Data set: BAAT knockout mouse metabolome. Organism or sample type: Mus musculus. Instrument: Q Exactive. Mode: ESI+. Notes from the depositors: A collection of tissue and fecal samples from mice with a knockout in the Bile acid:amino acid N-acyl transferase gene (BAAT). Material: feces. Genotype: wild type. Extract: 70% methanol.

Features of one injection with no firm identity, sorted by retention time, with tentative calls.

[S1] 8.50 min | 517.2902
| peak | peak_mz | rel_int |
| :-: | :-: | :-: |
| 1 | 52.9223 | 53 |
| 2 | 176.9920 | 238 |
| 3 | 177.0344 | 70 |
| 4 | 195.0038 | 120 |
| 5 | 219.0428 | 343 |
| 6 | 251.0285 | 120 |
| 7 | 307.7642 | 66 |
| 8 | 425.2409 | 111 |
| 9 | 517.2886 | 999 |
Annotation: Tentative composition C24H47NaO8P+. This scan alone may not settle the call.

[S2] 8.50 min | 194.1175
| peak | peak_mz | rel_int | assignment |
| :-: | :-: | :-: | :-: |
| 1 | 58.0653 | 252 | C3H8N+ |
| 2 | 59.0493 | 56 | C3H7O+ |
| 3 | 85.9496 | 35 |  |
| 4 | 103.1258 | 38 |  |
| 5 | 107.0490 | 157 | C7H7O+ (loss of C4H9NO) |
| 6 | 110.9014 | 35 |  |
| 7 | 135.0440 | 862 | C8H7O2+ (loss of C3H9N) |
| 8 | 148.1440 | 39 |  |
| 9 | 149.0594 | 132 | C9H9O2+ (loss of C2H7N) |
| 10 | 194.1173 | 999 | C11H16NO2+ precursor |
Annotation: [M]+ of C11H16NO2; best candidate, uncertain: (4-carboxyphenyl)methyl-trimethylazanium, C[N+](C)(C)Cc1ccc(C(=O)O)cc1.
Chance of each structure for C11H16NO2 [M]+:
- 0.56 (4-carboxyphenyl)methyl-trimethylazanium, C[N+](C)(C)Cc1ccc(C(=O)O)cc1
- 0.06 (3-carboxyphenyl)methyl-trimethylazanium, C[N+](C)(C)Cc1cccc(C(=O)O)c1
- 0.38 something else

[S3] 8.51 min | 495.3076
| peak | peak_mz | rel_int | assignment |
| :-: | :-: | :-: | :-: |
| 1 | 55.0544 | 44 | C4H7+ |
| 2 | 57.0337 | 109 | C3H5O+ |
| 3 | 57.0701 | 35 |  |
| 4 | 67.0544 | 84 | C5H7+ |
| 5 | 69.0699 | 75 | C5H9+ |
| 6 | 81.0697 | 130 | C6H9+ |
| 7 | 83.0854 | 45 | C6H11+ |
| 8 | 95.0854 | 127 | C7H11+ |
| 9 | 97.1009 | 41 | C7H13+ |
| 10 | 98.9841 | 999 | H4O4P+ |
| 11 | 109.1011 | 64 | C8H13+ |
| 12 | 155.0102 | 880 | C3H8O5P+ |
| 13 | 173.0207 | 199 | C3H10O6P+ |
| 14 | 229.0470 | 168 | C6H14O7P+ |
Annotation: Likely formula C24H47O8P ([M+H]+, ion C24H48O8P+). Class: Glycerophospholipids.

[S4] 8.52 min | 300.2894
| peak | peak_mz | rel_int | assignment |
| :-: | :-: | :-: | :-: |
| 1 | 57.0701 | 184 | C4H9+ |
| 2 | 62.0601 | 999 | C2H8NO+ |
| 3 | 95.9553 | 60 |  |
| 4 | 300.2881 | 211 | C18H38NO2+ precursor |
Annotation: [M+H]+ of C18H37NO2; probably Palmitoylethanolamide, CCCCCCCCCCCCCCCC(=O)NCCO or a near isomer. Class: Organonitrogen compounds.
Chance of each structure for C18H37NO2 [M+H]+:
- 0.44 Palmitoylethanolamide, CCCCCCCCCCCCCCCC(=O)NCCO
- 0.56 something else

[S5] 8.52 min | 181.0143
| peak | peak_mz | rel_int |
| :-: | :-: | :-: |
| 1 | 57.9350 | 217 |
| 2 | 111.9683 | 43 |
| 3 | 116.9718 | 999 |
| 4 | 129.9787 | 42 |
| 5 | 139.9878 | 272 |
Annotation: Likely inorganic or metal-containing ion.

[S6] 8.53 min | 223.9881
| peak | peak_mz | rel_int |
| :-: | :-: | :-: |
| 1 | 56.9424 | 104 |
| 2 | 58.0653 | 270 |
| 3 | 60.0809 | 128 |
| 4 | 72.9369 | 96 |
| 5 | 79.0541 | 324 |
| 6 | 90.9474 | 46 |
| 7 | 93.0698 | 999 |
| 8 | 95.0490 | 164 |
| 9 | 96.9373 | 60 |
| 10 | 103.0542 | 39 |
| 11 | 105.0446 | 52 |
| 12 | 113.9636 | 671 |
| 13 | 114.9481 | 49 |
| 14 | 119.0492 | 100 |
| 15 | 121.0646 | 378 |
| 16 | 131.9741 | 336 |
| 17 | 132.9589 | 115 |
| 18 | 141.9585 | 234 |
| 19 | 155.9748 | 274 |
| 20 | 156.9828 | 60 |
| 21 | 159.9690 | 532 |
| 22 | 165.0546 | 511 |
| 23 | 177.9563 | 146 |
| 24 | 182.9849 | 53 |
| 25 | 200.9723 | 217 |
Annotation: Likely inorganic or metal-containing ion.

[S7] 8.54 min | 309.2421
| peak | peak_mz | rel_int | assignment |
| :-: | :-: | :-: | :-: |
| 1 | 53.0387 | 92 | C4H5+ |
| 2 | 55.0180 | 67 | C3H3O+ |
| 3 | 55.0544 | 250 | C4H7+ |
| 4 | 57.0700 | 63 | C4H9+ |
| 5 | 59.0492 | 117 | C3H7O+ |
| 6 | 67.0542 | 413 | C5H7+ |
| 7 | 69.0699 | 308 | C5H9+ |
| 8 | 71.0855 | 114 | C5H11+ |
| 9 | 79.0541 | 301 | C6H7+ |
| 10 | 81.0334 | 514 | C5H5O+ |
| 11 | 81.0698 | 406 | C6H9+ |
| 12 | 83.0491 | 126 | C5H7O+ |
| 13 | 83.0855 | 94 | C6H11+ |
| 14 | 93.0698 | 377 | C7H9+ |
| 15 | 95.0491 | 298 | C6H7O+ |
| 16 | 95.0854 | 203 | C7H11+ |
| 17 | 97.1014 | 98 | C7H13+ |
| 18 | 99.0803 | 84 | C6H11O+ |
| 19 | 105.0697 | 159 | C8H9+ |
| 20 | 107.0854 | 263 | C8H11+ |
| 21 | 109.0647 | 63 | C7H9O+ |
| 22 | 109.1012 | 135 | C8H13+ |
| 23 | 111.0804 | 58 | C7H11O+ |
| 24 | 119.0857 | 94 | C9H11+ |
| 25 | 121.1013 | 93 | C9H13+ |
| 26 | 125.0960 | 89 | C8H13O+ |
| 27 | 133.1012 | 145 | C10H13+ |
| 28 | 135.1163 | 105 | C10H15+ |
| 29 | 147.1164 | 137 | C11H15+ |
| 30 | 149.1328 | 68 | C11H17+ |
| 31 | 151.1117 | 322 | C10H15O+ |
| 32 | 161.1323 | 121 | C12H17+ |
| 33 | 179.1427 | 126 | C12H19O+ |
| 34 | 203.1277 | 94 |  |
| 35 | 259.2046 | 59 | C18H27O+ (loss of CH6O2) |
| 36 | 277.2157 | 999 | C18H29O2+ (loss of CH4O) |
Annotation: A weak lead: FA 18:3;O methyl ester, C19H32O3, [M+H]+.

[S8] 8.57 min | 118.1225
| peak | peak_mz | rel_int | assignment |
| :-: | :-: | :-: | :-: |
| 1 | 55.0543 | 14 |  |
| 2 | 58.0652 | 90 | C3H8N+ (loss of C3H8O) |
| 3 | 59.0731 | 102 |  |
| 4 | 72.0807 | 224 | C4H10N+ (loss of C2H6O) |
| 5 | 74.0963 | 90 | C4H12N+ (loss of C2H4O) |
| 6 | 95.0490 | 29 |  |
| 7 | 100.1120 | 399 | C6H14N+ (loss of H2O) |
| 8 | 118.1225 | 999 | C6H16NO+ precursor |
Annotation: [M+H]+ of C6H15NO, probably N,N-Diethylethanolamine, CCN(CC)CCO. Class: Organonitrogen compounds.
Chance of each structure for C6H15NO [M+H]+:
- 0.88 N,N-Diethylethanolamine, CCN(CC)CCO
- 0.12 something else
